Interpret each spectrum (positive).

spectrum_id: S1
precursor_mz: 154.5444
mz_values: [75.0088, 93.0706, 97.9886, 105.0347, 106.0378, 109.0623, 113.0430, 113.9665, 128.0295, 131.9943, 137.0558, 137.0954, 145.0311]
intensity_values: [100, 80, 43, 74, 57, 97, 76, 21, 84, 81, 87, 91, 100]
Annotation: Unassigned. Retention 67 s.

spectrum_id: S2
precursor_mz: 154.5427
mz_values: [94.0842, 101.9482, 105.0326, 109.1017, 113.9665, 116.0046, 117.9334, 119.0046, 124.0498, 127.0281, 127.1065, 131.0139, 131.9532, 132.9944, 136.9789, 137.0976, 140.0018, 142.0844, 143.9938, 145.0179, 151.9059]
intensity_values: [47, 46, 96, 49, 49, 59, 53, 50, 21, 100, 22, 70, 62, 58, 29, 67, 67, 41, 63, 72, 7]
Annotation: Not annotated. Retention 68 s.

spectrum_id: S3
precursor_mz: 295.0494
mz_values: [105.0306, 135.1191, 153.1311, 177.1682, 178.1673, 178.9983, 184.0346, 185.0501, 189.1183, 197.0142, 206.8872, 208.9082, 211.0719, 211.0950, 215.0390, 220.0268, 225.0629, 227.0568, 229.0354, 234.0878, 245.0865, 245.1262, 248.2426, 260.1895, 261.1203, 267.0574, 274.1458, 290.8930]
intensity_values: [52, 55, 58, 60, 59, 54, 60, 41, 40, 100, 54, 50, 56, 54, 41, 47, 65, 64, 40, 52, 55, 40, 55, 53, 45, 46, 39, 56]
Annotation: Tentative formulas, best first: C11H11N4O4S+, score 0.24. Retention 71 s.

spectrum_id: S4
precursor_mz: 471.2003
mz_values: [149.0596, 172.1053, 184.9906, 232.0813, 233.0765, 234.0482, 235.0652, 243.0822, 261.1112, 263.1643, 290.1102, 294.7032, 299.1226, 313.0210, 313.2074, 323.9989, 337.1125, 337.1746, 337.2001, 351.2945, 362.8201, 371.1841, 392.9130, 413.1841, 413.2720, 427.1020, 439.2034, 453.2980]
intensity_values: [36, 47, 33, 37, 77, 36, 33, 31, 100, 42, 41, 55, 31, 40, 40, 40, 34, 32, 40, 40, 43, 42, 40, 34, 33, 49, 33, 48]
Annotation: Ion formula probably C24H32NaO8+. Much of the strong signal is not assigned to this ion. Retention 80 s.

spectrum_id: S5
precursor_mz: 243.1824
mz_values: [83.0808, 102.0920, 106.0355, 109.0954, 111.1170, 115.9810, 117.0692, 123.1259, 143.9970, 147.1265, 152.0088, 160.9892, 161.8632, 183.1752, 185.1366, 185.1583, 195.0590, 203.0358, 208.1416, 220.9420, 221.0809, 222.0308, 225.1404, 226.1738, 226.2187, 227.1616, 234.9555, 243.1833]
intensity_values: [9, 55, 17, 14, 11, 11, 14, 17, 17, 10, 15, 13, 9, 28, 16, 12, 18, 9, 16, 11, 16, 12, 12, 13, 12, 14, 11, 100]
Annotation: By mass alone: 111.1170 C8H15+. Retention 131 s.

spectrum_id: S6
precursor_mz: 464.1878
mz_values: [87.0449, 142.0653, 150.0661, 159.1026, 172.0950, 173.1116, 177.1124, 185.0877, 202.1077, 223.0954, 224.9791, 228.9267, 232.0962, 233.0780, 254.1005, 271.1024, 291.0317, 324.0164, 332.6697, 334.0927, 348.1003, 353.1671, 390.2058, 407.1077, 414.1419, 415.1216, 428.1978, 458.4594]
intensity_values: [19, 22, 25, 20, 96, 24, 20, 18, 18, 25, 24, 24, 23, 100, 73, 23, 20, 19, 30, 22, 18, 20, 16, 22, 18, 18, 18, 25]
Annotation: By mass alone: 142.0653 C10H8N+, 87.0449 C4H7O2+. Retention 157 s.

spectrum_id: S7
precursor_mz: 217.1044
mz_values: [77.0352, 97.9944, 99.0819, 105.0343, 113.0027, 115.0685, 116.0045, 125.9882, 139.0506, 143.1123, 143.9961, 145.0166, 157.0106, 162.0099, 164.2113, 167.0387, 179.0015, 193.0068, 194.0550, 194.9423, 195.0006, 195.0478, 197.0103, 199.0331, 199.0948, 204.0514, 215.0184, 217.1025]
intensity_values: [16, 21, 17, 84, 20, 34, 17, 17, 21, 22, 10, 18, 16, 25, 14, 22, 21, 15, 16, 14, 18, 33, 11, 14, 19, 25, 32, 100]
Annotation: Neutral losses: H2O to 199.0948. Retention 210 s.

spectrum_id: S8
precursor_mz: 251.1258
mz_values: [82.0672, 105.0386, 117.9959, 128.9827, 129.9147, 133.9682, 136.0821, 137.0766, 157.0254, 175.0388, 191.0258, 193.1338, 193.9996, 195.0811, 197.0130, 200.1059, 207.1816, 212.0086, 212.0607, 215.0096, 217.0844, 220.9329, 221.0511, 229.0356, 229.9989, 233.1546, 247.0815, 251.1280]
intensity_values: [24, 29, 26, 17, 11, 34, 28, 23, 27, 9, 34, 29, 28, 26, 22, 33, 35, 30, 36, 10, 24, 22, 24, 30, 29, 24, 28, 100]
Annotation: Ion formula probably C12H20NaO4+. Another ion of the same compound would help confirm this. Much of the strong signal is not assigned to this ion. Retention 285 s.

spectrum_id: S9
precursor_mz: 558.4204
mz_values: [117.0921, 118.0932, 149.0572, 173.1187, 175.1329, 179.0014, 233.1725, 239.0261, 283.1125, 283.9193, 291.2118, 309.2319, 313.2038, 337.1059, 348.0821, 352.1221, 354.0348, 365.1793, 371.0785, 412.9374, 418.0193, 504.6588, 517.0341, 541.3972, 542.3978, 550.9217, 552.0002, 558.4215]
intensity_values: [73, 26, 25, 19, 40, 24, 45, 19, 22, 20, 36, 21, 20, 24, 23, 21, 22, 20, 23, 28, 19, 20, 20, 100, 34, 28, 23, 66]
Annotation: Ion formula probably C27H60NO10+. Another ion of the same compound would help confirm this. Much of the strong signal is not assigned to this ion. Retention 290 s.

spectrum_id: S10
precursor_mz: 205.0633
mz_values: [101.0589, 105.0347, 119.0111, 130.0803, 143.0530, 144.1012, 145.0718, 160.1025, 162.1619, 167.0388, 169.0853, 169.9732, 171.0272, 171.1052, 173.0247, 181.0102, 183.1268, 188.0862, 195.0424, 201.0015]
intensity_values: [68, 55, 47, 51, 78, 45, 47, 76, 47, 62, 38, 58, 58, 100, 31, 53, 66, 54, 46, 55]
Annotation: Ion formula probably C13H10NaO+. Another ion of the same compound would help confirm this. Much of the strong signal is not assigned to this ion. Retention 315 s.

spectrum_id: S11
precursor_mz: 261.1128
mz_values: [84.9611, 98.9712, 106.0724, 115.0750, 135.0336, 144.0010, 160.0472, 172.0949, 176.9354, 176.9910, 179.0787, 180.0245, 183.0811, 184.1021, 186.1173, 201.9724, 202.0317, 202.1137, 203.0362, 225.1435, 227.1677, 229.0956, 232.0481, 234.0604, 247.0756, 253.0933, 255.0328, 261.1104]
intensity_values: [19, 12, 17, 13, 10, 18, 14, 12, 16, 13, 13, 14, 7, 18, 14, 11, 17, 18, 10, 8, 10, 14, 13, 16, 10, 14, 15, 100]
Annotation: Ion formula probably C13H18NaO4+. Another ion of the same compound would help confirm this. Much of the strong signal is not assigned to this ion. Retention 328 s.

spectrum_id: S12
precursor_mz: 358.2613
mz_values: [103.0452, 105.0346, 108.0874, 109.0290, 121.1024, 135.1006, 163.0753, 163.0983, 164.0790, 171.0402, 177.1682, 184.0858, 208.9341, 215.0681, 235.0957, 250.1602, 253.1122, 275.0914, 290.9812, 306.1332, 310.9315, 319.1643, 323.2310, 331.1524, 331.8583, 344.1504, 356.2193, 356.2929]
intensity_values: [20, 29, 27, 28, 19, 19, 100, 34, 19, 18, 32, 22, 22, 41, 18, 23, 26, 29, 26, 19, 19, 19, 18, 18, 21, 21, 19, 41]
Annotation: By mass alone: 135.1006 C6H15O3+, 121.1024 C9H13+. Retention 349 s.

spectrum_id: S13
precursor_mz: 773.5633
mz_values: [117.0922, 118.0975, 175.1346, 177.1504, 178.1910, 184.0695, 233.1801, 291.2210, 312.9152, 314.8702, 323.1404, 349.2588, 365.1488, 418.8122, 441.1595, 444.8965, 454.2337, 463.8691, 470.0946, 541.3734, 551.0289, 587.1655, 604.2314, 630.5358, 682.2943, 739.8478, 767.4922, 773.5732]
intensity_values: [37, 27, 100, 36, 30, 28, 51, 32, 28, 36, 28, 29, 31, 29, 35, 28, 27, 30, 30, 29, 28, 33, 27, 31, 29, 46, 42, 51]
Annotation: By mass alone: 118.0975 C4H12N3O+, 117.0922 C6H13O2+. Retention 361 s.

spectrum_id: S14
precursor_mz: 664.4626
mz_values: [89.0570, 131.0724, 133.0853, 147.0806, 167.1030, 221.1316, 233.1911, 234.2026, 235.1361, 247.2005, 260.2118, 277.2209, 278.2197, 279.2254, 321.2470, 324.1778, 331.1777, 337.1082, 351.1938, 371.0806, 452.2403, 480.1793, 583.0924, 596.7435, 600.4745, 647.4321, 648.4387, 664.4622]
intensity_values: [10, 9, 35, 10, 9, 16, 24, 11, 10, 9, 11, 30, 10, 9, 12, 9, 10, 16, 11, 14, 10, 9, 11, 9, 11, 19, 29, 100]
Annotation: Ion formula probably C34H66NO11+. The call may need more than this one scan. Retention 370 s.
Peak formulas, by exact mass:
- 664.4622 = precursor
- 647.4321 = C34H63O11+ (NH3 lost)
- 351.1938 = C23H27O3+
- 233.1911 = C16H25O+
- 221.1316 = C17H17+
- 147.0806 = C10H11O+
- 133.0853 = C6H13O3+

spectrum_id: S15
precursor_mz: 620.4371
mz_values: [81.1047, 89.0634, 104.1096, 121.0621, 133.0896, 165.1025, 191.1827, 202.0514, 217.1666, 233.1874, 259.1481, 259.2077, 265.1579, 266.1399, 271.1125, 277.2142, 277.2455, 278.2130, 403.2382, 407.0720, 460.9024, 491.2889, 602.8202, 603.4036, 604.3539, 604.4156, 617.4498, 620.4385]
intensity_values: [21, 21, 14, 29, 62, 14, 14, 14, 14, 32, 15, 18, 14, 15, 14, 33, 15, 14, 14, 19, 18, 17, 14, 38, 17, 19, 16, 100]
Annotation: Ion formula probably C32H62NO10+. Retention 370 s.

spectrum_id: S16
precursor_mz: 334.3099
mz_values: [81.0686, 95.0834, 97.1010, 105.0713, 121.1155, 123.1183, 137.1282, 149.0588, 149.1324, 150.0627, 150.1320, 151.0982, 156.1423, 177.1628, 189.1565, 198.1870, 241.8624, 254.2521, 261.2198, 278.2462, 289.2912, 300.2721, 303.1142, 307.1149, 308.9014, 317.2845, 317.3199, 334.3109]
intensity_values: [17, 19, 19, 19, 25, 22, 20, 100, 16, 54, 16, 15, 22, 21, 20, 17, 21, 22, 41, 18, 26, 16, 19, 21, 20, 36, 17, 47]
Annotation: Neutral losses: NH3 to 317.2845, C4H8 to 278.2462. By mass alone: 123.1183 C9H15+, 97.1010 C7H13+. Retention 464 s.

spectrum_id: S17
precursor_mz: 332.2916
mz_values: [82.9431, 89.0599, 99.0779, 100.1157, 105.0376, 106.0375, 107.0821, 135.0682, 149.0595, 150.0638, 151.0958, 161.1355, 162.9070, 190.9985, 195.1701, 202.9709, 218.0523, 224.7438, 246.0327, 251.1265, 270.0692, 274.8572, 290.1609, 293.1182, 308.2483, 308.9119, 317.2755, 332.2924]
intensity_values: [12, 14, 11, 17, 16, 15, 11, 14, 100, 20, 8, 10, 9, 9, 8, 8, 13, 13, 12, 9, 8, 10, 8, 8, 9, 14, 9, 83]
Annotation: Ion formula probably C20H39NNaO+. Another ion of the same compound would help confirm this. Much of the strong signal is not assigned to this ion. Retention 479 s.

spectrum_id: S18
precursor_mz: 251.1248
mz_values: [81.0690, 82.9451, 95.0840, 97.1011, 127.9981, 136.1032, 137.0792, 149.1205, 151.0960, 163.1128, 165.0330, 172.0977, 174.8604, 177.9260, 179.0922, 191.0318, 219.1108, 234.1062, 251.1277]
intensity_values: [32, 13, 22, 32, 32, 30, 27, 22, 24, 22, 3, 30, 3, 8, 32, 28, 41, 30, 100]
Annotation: By mass alone: 97.1011 C7H13+. Tentative formulas, best first: C9H19N2O6+, score 0.16. Retention 482 s.

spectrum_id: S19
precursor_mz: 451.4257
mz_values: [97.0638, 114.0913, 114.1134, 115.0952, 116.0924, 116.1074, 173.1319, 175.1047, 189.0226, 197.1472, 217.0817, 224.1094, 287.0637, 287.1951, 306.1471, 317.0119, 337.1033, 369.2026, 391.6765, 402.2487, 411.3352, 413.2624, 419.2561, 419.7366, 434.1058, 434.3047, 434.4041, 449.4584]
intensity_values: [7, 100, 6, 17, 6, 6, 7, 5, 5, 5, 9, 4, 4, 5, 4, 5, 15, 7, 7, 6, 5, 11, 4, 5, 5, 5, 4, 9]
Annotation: Ion formula probably C28H55N2O2+. Retention 513 s.
Peak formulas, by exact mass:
- 173.1319 = C13H17+
- 116.1074 = C6H14NO+
- 114.0913 = C6H12NO+
- 97.0638 = C6H9O+

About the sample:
Source: Homo sapiens
Instrument: maXis (Bruker Daltonics maXis series)
Preparation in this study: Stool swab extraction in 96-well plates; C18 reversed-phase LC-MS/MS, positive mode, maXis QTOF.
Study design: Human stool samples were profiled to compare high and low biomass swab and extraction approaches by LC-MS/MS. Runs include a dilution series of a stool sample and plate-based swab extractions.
This injection: material: human stool
Study: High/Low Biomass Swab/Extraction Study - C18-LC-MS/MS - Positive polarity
